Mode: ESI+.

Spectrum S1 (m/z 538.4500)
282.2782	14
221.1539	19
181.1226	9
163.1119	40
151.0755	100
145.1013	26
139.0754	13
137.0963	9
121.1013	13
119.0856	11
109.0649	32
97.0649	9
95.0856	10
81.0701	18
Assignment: Best ion formula, uncertain: C32H60NO5+. This scan alone may not settle the call. Estimated probability 0.76. Retention time: 365 s.
Peak formulas, by exact mass: m/z 81.0701 C6H9+; m/z 95.0856 C7H11+; m/z 97.0649 C6H9O+; m/z 109.0649 C7H9O+; m/z 119.0856 C9H11+; m/z 137.0963 C9H13O+; m/z 139.0754 C8H11O2+; m/z 145.1013 C11H13+; m/z 151.0755 C9H11O2+; m/z 163.1119 C11H15O+; m/z 181.1226 C11H17O2+; m/z 221.1539 C14H21O2+; m/z 282.2782 C18H36NO+

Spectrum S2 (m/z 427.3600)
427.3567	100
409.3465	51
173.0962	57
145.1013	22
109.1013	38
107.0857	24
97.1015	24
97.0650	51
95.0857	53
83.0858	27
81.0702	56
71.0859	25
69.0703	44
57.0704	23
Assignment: By mass alone: 145.1013 C11H13+, 109.1013 C8H13+, 107.0857 C8H11+, 97.1015 C7H13+, 97.0650 C6H9O+, 95.0857 C7H11+, 83.0858 C6H11+, 81.0702 C6H9+, 71.0859 C5H11+, 69.0703 C5H9+, 57.0704 C4H9+. Tentative formulas, best first: C26H51O2S+ (score 0.12, explains 90%). Retention time: 365 s.

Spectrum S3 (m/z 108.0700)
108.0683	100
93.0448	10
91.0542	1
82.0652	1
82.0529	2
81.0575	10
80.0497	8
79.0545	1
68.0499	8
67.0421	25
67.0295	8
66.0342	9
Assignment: By mass alone: 93.0448 C5H5N2+, 80.0497 C5H6N+, 68.0499 C4H6N+, 67.0295 C3H3N2+, 66.0342 C4H4N+. Retention time: 370 s.

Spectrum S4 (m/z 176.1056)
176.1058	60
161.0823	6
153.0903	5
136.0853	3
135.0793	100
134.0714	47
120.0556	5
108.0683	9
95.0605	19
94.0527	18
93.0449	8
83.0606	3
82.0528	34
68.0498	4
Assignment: No confident match or formula. Retention time: 372 s.

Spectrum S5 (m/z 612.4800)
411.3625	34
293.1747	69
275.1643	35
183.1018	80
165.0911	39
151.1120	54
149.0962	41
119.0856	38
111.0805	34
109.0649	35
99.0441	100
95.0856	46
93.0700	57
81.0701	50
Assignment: Best ion formula, uncertain: C35H66NO7+. Estimated probability 0.58. Retention time: 373 s.
Peak formulas, by exact mass: m/z 81.0701 C6H9+; m/z 93.0700 C7H9+; m/z 95.0856 C7H11+; m/z 99.0441 C5H7O2+; m/z 109.0649 C7H9O+; m/z 111.0805 C7H11O+; m/z 119.0856 C9H11+; m/z 149.0962 C10H13O+; m/z 151.1120 C10H15O+; m/z 165.0911 C10H13O2+; m/z 183.1018 C10H15O3+; m/z 275.1643 C17H23O3+; m/z 293.1747 C17H25O4+

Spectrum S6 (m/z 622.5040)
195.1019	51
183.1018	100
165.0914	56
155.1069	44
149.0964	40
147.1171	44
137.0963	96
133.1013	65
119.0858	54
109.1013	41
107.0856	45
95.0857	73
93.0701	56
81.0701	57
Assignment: Best ion formula, uncertain: C37H68NO6+. Estimated probability 0.53. Retention time: 373 s.
Peak formulas, by exact mass: m/z 81.0701 C6H9+; m/z 93.0701 C7H9+; m/z 95.0857 C7H11+; m/z 107.0856 C8H11+; m/z 109.1013 C8H13+; m/z 119.0858 C9H11+; m/z 137.0963 C9H13O+; m/z 149.0964 C10H13O+; m/z 155.1069 C9H15O2+; m/z 165.0914 C10H13O2+; m/z 183.1018 C10H15O3+; m/z 195.1019 C11H15O3+

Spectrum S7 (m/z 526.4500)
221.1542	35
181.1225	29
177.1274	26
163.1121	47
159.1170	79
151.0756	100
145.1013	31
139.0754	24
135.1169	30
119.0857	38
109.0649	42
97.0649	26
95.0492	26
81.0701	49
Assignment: Best ion formula, uncertain: C31H60NO5+. This ion alone may not settle the call. Estimated probability 0.68. Retention time: 374 s.
Peak formulas, by exact mass: m/z 81.0701 C6H9+; m/z 95.0492 C6H7O+; m/z 97.0649 C6H9O+; m/z 109.0649 C7H9O+; m/z 119.0857 C9H11+; m/z 139.0754 C8H11O2+; m/z 145.1013 C11H13+; m/z 151.0756 C9H11O2+; m/z 159.1170 C12H15+; m/z 163.1121 C11H15O+; m/z 177.1274 C12H17O+; m/z 181.1225 C11H17O2+; m/z 221.1542 C14H21O2+

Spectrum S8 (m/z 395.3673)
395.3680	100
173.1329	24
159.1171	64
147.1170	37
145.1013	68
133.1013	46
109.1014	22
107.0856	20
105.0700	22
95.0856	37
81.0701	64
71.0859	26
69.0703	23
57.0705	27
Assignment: Likely formula C29H50O2 ([M+H-2H2O]+, ion C29H47+). Estimated probability 0.86. Retention time: 376 s.
Peak formulas, by exact mass: m/z 57.0705 C4H9+; m/z 69.0703 C5H9+; m/z 71.0859 C5H11+; m/z 81.0701 C6H9+; m/z 95.0856 C7H11+; m/z 105.0700 C8H9+; m/z 107.0856 C8H11+; m/z 109.1014 C8H13+; m/z 145.1013 C11H13+; m/z 159.1171 C12H15+; m/z 173.1329 C13H17+; m/z 395.3680 C29H47+ (precursor)

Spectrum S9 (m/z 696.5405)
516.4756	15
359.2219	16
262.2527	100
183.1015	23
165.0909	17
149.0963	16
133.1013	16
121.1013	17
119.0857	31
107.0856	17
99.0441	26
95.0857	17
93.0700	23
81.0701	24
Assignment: Likely formula C40H73NO8 ([M+H]+, ion C40H74NO8+). Estimated probability 0.82. Retention time: 377 s.
Peak formulas, by exact mass: m/z 81.0701 C6H9+; m/z 93.0700 C7H9+; m/z 95.0857 C7H11+; m/z 99.0441 C5H7O2+; m/z 107.0856 C8H11+; m/z 119.0857 C9H11+; m/z 149.0963 C10H13O+; m/z 165.0909 C10H13O2+; m/z 183.1015 C10H15O3+; m/z 262.2527 C18H32N+; m/z 359.2219 C22H31O4+

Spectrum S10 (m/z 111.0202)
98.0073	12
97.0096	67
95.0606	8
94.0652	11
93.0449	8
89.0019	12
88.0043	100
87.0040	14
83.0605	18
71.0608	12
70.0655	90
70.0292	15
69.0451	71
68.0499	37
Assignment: Unassigned. Retention time: 378 s.

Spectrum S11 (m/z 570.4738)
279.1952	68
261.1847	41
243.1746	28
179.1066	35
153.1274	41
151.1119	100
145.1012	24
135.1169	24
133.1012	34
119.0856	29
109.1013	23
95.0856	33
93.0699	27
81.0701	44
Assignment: Best ion formula, uncertain: C33H64NO6+. Estimated probability 0.69. Retention time: 379 s.
Peak formulas, by exact mass: m/z 81.0701 C6H9+; m/z 93.0699 C7H9+; m/z 95.0856 C7H11+; m/z 109.1013 C8H13+; m/z 119.0856 C9H11+; m/z 145.1012 C11H13+; m/z 151.1119 C10H15O+; m/z 153.1274 C10H17O+; m/z 179.1066 C11H15O2+; m/z 243.1746 C17H23O+; m/z 261.1847 C17H25O2+; m/z 279.1952 C17H27O3+

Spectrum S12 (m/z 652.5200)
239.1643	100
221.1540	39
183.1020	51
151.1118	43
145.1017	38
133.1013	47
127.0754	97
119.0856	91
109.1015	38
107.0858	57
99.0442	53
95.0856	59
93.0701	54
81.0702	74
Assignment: By mass alone: 145.1017 C11H13+, 119.0856 C9H11+, 109.1015 C8H13+, 107.0858 C8H11+, 99.0442 C5H7O2+, 95.0856 C7H11+, 93.0701 C7H9+, 81.0702 C6H9+. Retention time: 379 s.

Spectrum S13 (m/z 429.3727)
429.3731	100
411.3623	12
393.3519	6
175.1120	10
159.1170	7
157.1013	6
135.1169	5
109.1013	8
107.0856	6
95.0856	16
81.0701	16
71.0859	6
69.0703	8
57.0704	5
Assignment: [M+H]+ of C29H48O2; a weak lead is CCC(CCC(C)C1CCC2C3C(=O)C=C4CC(O)CCC4(C)C3CCC12C)C(C)C or something close to it. Class: Steroids and steroid derivatives. Estimated probability 0.51. Retention time: 379 s.
Peak formulas, by exact mass: m/z 57.0704 C4H9+; m/z 69.0703 C5H9+; m/z 71.0859 C5H11+; m/z 81.0701 C6H9+; m/z 95.0856 C7H11+; m/z 107.0856 C8H11+; m/z 109.1013 C8H13+; m/z 157.1013 C12H13+; m/z 159.1170 C12H15+; m/z 175.1120 C12H15O+; m/z 393.3519 C29H45+ (2 H2O lost); m/z 411.3623 C29H47O+ (H2O lost); m/z 429.3731 C29H49O2+ (precursor)
Possible structures for C29H48O2 [M+H]+ (probability): CCC(CCC(C)C1CCC2C3C(=O)C=C4CC(O)CCC4(C)C3CCC12C)C(C)C 0.40; Stigmastane-3,6-dione, CCC(CCC(C)C1CCC2C3CC(=O)C4CC(=O)CCC4(C)C3CCC12C)C(C)C 0.08; CCC(CCC(C)C1CCC2C3C(C=O)=C4CC(O)CCC4(C)C3CCC12C)C(C)C 0.04; CCC(CCC(C)C1CCC2C3C(=O)C(=O)C4CCCCC4(C)C3CCC12C)C(C)C 0.03; none of these 0.45

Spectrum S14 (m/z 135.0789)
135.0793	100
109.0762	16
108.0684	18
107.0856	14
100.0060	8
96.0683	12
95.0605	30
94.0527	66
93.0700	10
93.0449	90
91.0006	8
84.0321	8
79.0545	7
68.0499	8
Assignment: Precursor loses HCN to 108.0684. By mass alone: 107.0856 C8H11+, 95.0605 C5H7N2+, 93.0700 C7H9+, 93.0449 C5H5N2+, 79.0545 C6H7+, 68.0499 C4H6N+. Retention time: 383 s.

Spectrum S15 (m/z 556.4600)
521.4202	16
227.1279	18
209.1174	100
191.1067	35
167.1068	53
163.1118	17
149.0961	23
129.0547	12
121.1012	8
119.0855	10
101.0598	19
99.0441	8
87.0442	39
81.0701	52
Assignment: Likely formula C32H58O6 ([M+NH4]+, ion C32H62NO6+). Estimated probability 0.84. Retention time: 384 s.
Peak formulas, by exact mass: m/z 81.0701 C6H9+; m/z 87.0442 C4H7O2+; m/z 99.0441 C5H7O2+; m/z 101.0598 C5H9O2+; m/z 119.0855 C9H11+; m/z 129.0547 C6H9O3+; m/z 149.0961 C10H13O+; m/z 163.1118 C11H15O+; m/z 167.1068 C10H15O2+; m/z 191.1067 C12H15O2+; m/z 209.1174 C12H17O3+; m/z 227.1279 C12H19O4+; m/z 521.4202 C32H57O5+ (H2O + NH3 lost)

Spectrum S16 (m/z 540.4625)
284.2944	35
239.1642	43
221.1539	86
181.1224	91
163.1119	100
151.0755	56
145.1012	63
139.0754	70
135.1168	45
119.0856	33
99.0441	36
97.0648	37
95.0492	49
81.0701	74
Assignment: Best ion formula, uncertain: C32H62NO5+. This ion alone may not settle the call. Estimated probability 0.67. Retention time: 386 s.
Peak formulas, by exact mass: m/z 81.0701 C6H9+; m/z 95.0492 C6H7O+; m/z 97.0648 C6H9O+; m/z 99.0441 C5H7O2+; m/z 119.0856 C9H11+; m/z 139.0754 C8H11O2+; m/z 145.1012 C11H13+; m/z 151.0755 C9H11O2+; m/z 163.1119 C11H15O+; m/z 181.1224 C11H17O2+; m/z 221.1539 C14H21O2+; m/z 239.1642 C14H23O3+; m/z 284.2944 C18H38NO+

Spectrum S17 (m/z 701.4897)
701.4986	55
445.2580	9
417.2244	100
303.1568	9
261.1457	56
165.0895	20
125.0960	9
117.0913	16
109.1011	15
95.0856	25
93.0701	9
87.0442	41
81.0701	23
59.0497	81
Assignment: By mass alone: 117.0913 C6H13O2+, 109.1011 C8H13+, 95.0856 C7H11+, 93.0701 C7H9+, 87.0442 C4H7O2+, 81.0701 C6H9+, 59.0497 C3H7O+. Retention time: 386 s.

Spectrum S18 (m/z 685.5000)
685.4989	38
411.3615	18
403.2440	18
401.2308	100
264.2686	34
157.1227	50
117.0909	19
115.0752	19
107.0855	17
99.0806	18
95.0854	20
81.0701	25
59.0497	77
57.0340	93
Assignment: By mass alone: 157.1227 C9H17O2+, 107.0855 C8H11+, 99.0806 C6H11O+, 95.0854 C7H11+, 81.0701 C6H9+, 59.0497 C3H7O+, 57.0340 C3H5O+. Tentative formulas, best first: C37H69N2O9+ (score 0.17, explains 96%). Retention time: 386 s.

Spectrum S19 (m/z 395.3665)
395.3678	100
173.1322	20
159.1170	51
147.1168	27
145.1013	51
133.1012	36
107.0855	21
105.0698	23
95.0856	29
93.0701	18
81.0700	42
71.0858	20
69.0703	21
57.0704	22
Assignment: Likely formula C29H50O2 ([M+H-2H2O]+, ion C29H47+). Estimated probability 0.86. Retention time: 387 s.
Peak formulas, by exact mass: m/z 57.0704 C4H9+; m/z 69.0703 C5H9+; m/z 71.0858 C5H11+; m/z 81.0700 C6H9+; m/z 93.0701 C7H9+; m/z 95.0856 C7H11+; m/z 105.0698 C8H9+; m/z 107.0855 C8H11+; m/z 145.1013 C11H13+; m/z 159.1170 C12H15+; m/z 173.1322 C13H17+; m/z 395.3678 C29H47+ (precursor)

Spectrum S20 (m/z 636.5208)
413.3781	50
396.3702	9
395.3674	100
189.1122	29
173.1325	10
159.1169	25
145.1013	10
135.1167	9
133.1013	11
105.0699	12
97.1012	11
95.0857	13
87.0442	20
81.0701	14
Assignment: Best ion formula, uncertain: C38H70NO6+. Estimated probability 0.81. Retention time: 388 s.
Peak formulas, by exact mass: m/z 81.0701 C6H9+; m/z 87.0442 C4H7O2+; m/z 95.0857 C7H11+; m/z 97.1012 C7H13+; m/z 105.0699 C8H9+; m/z 145.1013 C11H13+; m/z 159.1169 C12H15+; m/z 173.1325 C13H17+; m/z 189.1122 C9H17O4+; m/z 413.3781 C29H49O+

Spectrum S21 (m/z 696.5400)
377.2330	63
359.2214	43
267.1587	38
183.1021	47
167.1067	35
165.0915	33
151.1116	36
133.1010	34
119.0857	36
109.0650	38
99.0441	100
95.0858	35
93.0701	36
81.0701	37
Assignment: Best ion formula, uncertain: C40H74NO8+. This scan alone may not settle the call. Estimated probability 0.66. Retention time: 388 s.
Peak formulas, by exact mass: m/z 81.0701 C6H9+; m/z 93.0701 C7H9+; m/z 95.0858 C7H11+; m/z 99.0441 C5H7O2+; m/z 109.0650 C7H9O+; m/z 119.0857 C9H11+; m/z 151.1116 C10H15O+; m/z 165.0915 C10H13O2+; m/z 167.1067 C10H15O2+; m/z 183.1021 C10H15O3+; m/z 267.1587 C15H23O4+; m/z 359.2214 C22H31O4+; m/z 377.2330 C22H33O5+

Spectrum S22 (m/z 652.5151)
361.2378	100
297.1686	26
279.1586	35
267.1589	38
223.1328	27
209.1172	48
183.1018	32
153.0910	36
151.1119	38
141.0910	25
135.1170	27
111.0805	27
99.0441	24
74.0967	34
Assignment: Best ion formula, uncertain: C38H70NO7+. Estimated probability 0.72. Retention time: 390 s.
Peak formulas, by exact mass: m/z 99.0441 C5H7O2+; m/z 111.0805 C7H11O+; m/z 141.0910 C8H13O2+; m/z 151.1119 C10H15O+; m/z 153.0910 C9H13O2+; m/z 183.1018 C10H15O3+; m/z 209.1172 C12H17O3+; m/z 223.1328 C13H19O3+; m/z 267.1589 C15H23O4+; m/z 279.1586 C16H23O4+; m/z 297.1686 C16H25O5+

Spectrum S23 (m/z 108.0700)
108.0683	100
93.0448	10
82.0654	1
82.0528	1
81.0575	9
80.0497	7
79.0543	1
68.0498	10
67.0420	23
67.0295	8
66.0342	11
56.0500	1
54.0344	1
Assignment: By mass alone: 93.0448 C5H5N2+, 80.0497 C5H6N+, 68.0498 C4H6N+, 67.0295 C3H3N2+, 66.0342 C4H4N+. Retention time: 391 s.

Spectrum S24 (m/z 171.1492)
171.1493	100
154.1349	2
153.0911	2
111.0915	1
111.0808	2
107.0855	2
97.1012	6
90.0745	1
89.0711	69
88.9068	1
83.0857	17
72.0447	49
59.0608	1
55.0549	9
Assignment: Likely formula C9H18N2O ([M+H]+, ion C9H19N2O+). Estimated probability 0.89. Retention time: 391 s.
Peak formulas, by exact mass: m/z 55.0549 C4H7+; m/z 72.0447 C3H6NO+ (C6H13N lost); m/z 83.0857 C6H11+ (C3H8N2O lost); m/z 89.0711 C3H9N2O+ (C6H10 lost); m/z 97.1012 C7H13+ (C2H6N2O lost); m/z 171.1493 C9H19N2O+ (precursor)
Possible structures for C9H18N2O [M+H]+ (probability): 3-Cyclohexyl-1,1-dimethylurea, CN(C)C(=O)NC1CCCCC1 0.28; none of these 0.72

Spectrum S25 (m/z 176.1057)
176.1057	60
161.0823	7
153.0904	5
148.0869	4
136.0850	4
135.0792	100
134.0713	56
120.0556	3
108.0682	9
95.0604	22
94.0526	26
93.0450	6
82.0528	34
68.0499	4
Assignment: Best ion formula, uncertain: C9H15NNaO+. This ion alone may not settle the call. Retention time: 393 s.

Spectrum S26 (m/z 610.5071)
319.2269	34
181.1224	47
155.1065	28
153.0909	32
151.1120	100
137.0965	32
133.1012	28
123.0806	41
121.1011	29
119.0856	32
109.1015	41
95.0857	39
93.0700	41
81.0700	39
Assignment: Best ion formula, uncertain: C36H68NO6+. This scan alone may not settle the call. Estimated probability 0.63. Retention time: 394 s.
Peak formulas, by exact mass: m/z 81.0700 C6H9+; m/z 93.0700 C7H9+; m/z 95.0857 C7H11+; m/z 109.1015 C8H13+; m/z 119.0856 C9H11+; m/z 137.0965 C9H13O+; m/z 151.1120 C10H15O+; m/z 153.0909 C9H13O2+; m/z 155.1065 C9H15O2+; m/z 181.1224 C11H17O2+; m/z 319.2269 C20H31O3+

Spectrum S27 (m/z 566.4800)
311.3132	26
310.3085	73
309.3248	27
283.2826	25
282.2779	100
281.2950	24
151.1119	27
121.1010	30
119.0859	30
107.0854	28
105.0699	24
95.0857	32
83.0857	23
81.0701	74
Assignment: By mass alone: 151.1119 C10H15O+, 119.0859 C9H11+, 107.0854 C8H11+, 105.0699 C8H9+, 95.0857 C7H11+, 83.0857 C6H11+, 81.0701 C6H9+. Retention time: 395 s.

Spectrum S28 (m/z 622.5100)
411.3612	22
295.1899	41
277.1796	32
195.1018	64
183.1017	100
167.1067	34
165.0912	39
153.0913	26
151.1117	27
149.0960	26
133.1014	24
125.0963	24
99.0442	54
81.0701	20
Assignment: By mass alone: 81.0701 C6H9+. Retention time: 399 s.

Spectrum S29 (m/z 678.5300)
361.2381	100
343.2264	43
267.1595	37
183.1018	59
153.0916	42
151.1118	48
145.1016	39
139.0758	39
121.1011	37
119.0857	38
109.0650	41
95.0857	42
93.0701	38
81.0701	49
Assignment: Best ion formula, uncertain: C40H72NO7+. Estimated probability 0.72. Retention time: 400 s.
Peak formulas, by exact mass: m/z 81.0701 C6H9+; m/z 93.0701 C7H9+; m/z 95.0857 C7H11+; m/z 109.0650 C7H9O+; m/z 119.0857 C9H11+; m/z 139.0758 C8H11O2+; m/z 145.1016 C11H13+; m/z 151.1118 C10H15O+; m/z 153.0916 C9H13O2+; m/z 183.1018 C10H15O3+; m/z 267.1595 C15H23O4+; m/z 343.2264 C22H31O3+; m/z 361.2381 C22H33O4+

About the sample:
Species: Homo sapiens
MS platform: Q Exactive
Preparation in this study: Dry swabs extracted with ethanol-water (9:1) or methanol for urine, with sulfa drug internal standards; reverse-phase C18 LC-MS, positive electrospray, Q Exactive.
Clinical group: healthy
Extract: ethanol-water (9:1)
Method: C18 positive ESI, Q Exactive
Material: feces
Title: Amerindians UrbanizationGradient
Repository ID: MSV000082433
